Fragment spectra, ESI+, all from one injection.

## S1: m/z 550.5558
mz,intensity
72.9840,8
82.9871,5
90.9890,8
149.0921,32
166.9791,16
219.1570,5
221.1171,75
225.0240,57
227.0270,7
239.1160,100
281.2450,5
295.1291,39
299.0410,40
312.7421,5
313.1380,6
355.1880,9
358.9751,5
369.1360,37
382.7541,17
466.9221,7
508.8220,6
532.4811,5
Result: Reads as siloxane background ion. A better scan would help confirm this. Confidence 0.93. Observed at 37.6 min.

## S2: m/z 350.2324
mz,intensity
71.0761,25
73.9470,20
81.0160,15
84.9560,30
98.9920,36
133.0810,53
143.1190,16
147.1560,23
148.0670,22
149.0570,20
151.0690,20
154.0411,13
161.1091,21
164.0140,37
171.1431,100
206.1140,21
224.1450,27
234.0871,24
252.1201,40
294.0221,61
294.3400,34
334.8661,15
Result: Ion formula probably C20H32NO4+. Much of the strong signal is not assigned to this ion. Observed at 37.6 min.

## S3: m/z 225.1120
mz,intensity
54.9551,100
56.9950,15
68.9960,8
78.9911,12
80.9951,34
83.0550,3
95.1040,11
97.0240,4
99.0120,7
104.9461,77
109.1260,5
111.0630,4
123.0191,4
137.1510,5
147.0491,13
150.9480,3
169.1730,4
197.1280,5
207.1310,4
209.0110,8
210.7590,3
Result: The ion is C12H17O4+. A better scan would help confirm this. Observed at 37.6 min.

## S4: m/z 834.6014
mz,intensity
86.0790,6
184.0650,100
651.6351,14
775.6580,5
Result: Ion formula probably C48H85NO8P+. Confidence 0.69. Observed at 37.6 min.

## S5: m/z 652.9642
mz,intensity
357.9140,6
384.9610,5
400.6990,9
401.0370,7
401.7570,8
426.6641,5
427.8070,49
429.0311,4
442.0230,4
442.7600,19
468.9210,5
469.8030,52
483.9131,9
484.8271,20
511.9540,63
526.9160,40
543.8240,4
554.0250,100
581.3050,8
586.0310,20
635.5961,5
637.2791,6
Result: Reads as inorganic or metal-containing ion. Confidence 0.65. Observed at 37.6 min.

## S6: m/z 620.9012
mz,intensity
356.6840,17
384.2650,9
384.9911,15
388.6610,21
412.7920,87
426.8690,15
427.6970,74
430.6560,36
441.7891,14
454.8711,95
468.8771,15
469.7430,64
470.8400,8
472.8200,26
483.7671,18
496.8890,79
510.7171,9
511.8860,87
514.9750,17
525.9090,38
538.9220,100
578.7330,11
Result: Reads as inorganic or metal-containing ion. Confidence 0.65. Observed at 37.6 min.

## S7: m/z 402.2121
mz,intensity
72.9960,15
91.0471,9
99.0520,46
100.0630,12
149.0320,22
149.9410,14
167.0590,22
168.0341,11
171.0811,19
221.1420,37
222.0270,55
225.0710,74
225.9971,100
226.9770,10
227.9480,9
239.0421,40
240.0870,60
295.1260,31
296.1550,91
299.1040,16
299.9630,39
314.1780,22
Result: Reads as siloxane background ion. A better scan would help confirm this. Confidence 0.93. Observed at 37.6 min.

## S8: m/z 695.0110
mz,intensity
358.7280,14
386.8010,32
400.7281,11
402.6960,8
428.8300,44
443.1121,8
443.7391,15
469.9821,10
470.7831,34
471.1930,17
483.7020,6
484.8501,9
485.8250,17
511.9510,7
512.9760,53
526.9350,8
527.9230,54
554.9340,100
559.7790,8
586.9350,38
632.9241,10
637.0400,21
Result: Reads as inorganic or metal-containing ion. Confidence 0.65. Observed at 37.6 min.

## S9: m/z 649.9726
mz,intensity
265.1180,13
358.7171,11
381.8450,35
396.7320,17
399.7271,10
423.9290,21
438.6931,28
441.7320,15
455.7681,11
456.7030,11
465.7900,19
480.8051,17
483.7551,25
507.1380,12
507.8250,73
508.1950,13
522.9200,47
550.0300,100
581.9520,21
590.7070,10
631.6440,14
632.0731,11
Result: Reads as inorganic or metal-containing ion. Confidence 0.65. Observed at 37.6 min.

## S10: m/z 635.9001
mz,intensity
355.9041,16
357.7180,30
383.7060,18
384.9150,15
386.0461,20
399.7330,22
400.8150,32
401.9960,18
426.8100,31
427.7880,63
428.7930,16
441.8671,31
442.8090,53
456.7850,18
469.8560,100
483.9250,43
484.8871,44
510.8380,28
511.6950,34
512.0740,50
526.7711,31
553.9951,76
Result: Reads as inorganic or metal-containing ion. Confidence 0.65. Observed at 37.6 min.

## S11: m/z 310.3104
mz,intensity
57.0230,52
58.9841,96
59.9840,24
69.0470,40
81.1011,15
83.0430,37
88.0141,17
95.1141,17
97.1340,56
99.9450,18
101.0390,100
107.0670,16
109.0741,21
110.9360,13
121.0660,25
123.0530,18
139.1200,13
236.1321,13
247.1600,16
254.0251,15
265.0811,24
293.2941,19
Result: Ion formula probably C20H40NO+. Much of the strong signal is not assigned to this ion. Observed at 37.6 min.

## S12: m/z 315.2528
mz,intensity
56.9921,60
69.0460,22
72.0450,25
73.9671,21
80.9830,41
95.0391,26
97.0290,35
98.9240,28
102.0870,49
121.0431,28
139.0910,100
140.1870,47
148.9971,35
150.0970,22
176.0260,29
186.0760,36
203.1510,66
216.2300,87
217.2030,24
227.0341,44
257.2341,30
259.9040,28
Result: The ion is C18H35O4+. A better scan would help confirm this. Much of the strong signal is not assigned to this ion. Observed at 37.6 min.

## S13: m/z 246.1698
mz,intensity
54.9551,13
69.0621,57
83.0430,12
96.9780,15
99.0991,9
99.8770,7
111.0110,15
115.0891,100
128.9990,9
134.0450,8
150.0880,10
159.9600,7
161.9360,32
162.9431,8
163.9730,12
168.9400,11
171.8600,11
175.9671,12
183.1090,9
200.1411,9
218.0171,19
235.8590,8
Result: Ion formula probably C12H24NO4+. Much of the strong signal is not assigned to this ion. Observed at 37.6 min.

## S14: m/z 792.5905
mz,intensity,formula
85.9960,4,
95.1251,3,
124.9631,4,
184.0641,100,
184.9950,17,
315.3260,7,C20H43O2+
494.4540,3,
610.5651,6,
652.4410,6,
681.4280,7,
734.6110,4,
737.5530,16,
Result: Likely the lipid PC 38:4 (C46H84NO8P, [M+H-H2O]+). Confidence 0.74. Observed at 37.6 min.

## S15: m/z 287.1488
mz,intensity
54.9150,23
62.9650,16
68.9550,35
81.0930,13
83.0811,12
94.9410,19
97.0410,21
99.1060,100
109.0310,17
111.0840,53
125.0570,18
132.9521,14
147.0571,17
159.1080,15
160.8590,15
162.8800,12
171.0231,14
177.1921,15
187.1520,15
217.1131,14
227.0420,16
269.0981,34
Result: Not annotated. Observed at 37.6 min.

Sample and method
Organism or sample type: Homo sapiens
Instrument: Orbitrap Eclipse
Preparation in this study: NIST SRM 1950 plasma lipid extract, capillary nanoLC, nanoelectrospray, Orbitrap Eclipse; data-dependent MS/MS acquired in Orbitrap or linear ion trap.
Method: MS/MS in quadrupole linear ion trap
Material: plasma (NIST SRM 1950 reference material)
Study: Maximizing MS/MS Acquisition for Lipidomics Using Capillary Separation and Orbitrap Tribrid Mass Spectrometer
